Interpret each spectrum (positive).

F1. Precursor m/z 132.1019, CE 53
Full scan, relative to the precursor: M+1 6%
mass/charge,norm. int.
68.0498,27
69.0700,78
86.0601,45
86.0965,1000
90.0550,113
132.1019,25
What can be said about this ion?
[M+H]+ of C6H13NO2; a weak lead is Leucine, CC(C)CC(N)C(=O)O or something close to it. Likely class: Carboxylic acids and derivatives. (p = 0.55). RT = 15.6 min.
Structure candidates for C6H13NO2 [M+H]+, most likely first: Leucine, CC(C)CC(N)C(=O)O: 55%; Isoleucine, CCC(C)C(N)C(=O)O: 6%; none of these: 39%
Assigned peaks: m/z 132.1019 C6H14NO2+ precursor; m/z 90.0550 C3H8NO2+ (loss of C3H6); m/z 86.0965 C5H12N+ (loss of CH2O2); m/z 86.0601 C4H8NO+ (loss of C2H6O); m/z 69.0700 C5H9+ (loss of CH5NO2)

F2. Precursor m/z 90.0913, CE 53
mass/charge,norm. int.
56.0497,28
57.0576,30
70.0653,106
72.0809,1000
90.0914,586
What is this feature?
Likely Dimethylethanolamine, CN(C)CCO (C4H11NO, [M+H]+). (p = 0.77) The spectrum may be mixed. RT = 15.5 min.
Structure candidates for C4H11NO [M+H]+, most likely first: Dimethylethanolamine, CN(C)CCO: 77%; none of these: 23%
Assigned peaks: m/z 90.0914 C4H12NO+ precursor; m/z 72.0809 C4H10N+ (loss of H2O)

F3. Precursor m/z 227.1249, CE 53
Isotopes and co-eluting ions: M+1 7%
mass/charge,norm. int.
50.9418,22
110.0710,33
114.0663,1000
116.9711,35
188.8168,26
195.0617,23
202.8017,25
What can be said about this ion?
Ion formula C8H15N6O2+; adduct and structure open. A better scan would help confirm this. (p = 0.97). RT = 15.6 min.
Assigned peaks: m/z 114.0663 C4H8N3O+ (loss of C4H7N3O)

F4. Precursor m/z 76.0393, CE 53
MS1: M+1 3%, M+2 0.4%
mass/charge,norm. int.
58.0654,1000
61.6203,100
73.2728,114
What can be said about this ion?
Ion formula C2H6NO2+; adduct and structure open. A better scan would help confirm this. Some main peaks are unassigned, so the spectrum may be mixed. RT = 15.5 min

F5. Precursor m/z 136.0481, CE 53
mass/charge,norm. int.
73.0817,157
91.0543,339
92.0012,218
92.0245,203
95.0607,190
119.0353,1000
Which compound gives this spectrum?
By mass alone: 92.0245 C4H2N3+. The spectrum may be mixed. RT = 15.7 min

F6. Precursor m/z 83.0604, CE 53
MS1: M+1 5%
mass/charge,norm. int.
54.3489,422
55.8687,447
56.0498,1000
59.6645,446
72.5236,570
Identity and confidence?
Ion formula C4H7N2+; adduct and structure open. A better scan would help confirm this. Some main peaks are unassigned, so the spectrum may be mixed. RT = 15.6 min

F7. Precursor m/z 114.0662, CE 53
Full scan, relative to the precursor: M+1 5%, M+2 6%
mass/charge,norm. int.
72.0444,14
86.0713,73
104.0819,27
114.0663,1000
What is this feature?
Likely Creatinine, CN1CC(=O)NC1=N (C4H7N3O, [M+H]+). (p = 0.71). RT = 15.7 min.
Structure candidates, most likely first: Creatinine, CN1CC(=O)NC1=N as [M+H]+: 71%; Creatine, CN(CC(=O)O)C(=N)N as [M+H-H2O]+: 5%; none of these: 24%
Assigned peaks: m/z 114.0663 C4H8N3O+ precursor; m/z 86.0713 C3H8N3+ (loss of CO); m/z 72.0444 C3H6NO+ (loss of CH2N2)

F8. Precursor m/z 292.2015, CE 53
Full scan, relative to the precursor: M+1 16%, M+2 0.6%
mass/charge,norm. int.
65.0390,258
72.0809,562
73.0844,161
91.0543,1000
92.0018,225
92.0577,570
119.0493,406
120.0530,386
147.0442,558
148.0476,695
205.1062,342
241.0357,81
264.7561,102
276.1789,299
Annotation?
Likely formula C16H25N3O2 ([M+H]+, ion C16H26N3O2+). A better scan would help confirm this. (p = 0.92). RT = 15.5 min.
Structure candidates for C16H25N3O2 [M+H]+, most likely first: NCCCCNCCCNC(=O)C=Cc1ccc(O)cc1 (in silico): 17%; p-Coumaroyl spermidine, NCCCNCCCCNC(=O)C=Cc1ccc(O)cc1: 12%; none of these: 71%
Assigned peaks: m/z 147.0442 C9H7O2+ (loss of C7H19N3); m/z 119.0493 C8H7O+ (loss of C8H19N3O); m/z 91.0543 C7H7+; m/z 72.0809 C4H10N+; m/z 65.0390 C5H5+

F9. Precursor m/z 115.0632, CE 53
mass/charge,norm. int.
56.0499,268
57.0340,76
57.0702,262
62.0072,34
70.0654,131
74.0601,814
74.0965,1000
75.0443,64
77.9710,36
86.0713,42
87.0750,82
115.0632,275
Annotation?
By mass alone: 75.0443 C3H7O2+, 74.0601 C3H8NO+, 70.0654 C4H8N+, 57.0702 C4H9+, 57.0340 C3H5O+, 56.0499 C3H6N+. The spectrum may be mixed. RT = 15.6 min

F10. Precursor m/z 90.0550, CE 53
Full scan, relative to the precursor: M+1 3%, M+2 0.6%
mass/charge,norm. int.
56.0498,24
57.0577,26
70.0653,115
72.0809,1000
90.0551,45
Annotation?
Ion formula C3H8NO2+; adduct and structure open. Some main peaks are unassigned, so the spectrum may be mixed. RT = 15.5 min

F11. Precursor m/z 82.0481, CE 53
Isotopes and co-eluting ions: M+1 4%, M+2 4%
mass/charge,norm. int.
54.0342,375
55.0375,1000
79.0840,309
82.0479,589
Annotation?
Ion formula C4H5N2+; adduct and structure open. What was isolated is the M+1 isotope of that ion. RT = 15.6 min

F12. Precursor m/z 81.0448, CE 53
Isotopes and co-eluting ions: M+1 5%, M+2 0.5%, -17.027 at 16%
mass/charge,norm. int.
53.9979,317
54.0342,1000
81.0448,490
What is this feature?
Likely formula C4H4N2 ([M+H]+, ion C4H5N2+). (p = 0.71). RT = 15.5 min.
Structure candidates for C4H4N2 [M+H]+, most likely first: Pyrimidine, c1cncnc1: 37%; Pyrazine, c1cnccn1: 17%; Pyridazine, c1ccnnc1: 6%; none of these: 40%
Assigned peaks: m/z 81.0448 C4H5N2+ precursor; m/z 54.0342 C3H4N+ (loss of HCN)

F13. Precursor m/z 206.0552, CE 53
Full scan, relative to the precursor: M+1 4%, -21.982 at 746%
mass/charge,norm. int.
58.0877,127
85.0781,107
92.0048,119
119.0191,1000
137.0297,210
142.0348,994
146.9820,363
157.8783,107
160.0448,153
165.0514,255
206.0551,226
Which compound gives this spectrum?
Ion formula C5H14NNaO4P+; adduct and structure open. A better scan would help confirm this. RT = 15.6 min

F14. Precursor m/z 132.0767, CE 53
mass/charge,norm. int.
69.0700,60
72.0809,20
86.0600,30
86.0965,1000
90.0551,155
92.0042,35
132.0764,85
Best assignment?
Ion formula C4H10N3O2+; adduct and structure open. Some main peaks are unassigned, so the spectrum may be mixed. The spectrum may be mixed. RT = 15.6 min

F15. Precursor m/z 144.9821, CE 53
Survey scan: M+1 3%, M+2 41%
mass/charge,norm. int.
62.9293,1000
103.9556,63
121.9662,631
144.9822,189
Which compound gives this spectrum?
Likely inorganic or metal-containing ion. (p = 0.80). RT = 15.7 min

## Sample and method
Instrument: Thermo Q Exactive Orbitrap
Preparation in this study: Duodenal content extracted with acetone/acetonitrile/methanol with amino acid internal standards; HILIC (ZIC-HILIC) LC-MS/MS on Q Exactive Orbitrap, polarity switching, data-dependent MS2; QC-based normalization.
Sample metadata: run type: pooled QC; material: Duodenum; sample source: Quality Control; treatment group: Quality Control; chromatography: HILIC; Merck SeQuant ZIC-HILIC (150 x 2.1 mm, 5 µm)
Dataset: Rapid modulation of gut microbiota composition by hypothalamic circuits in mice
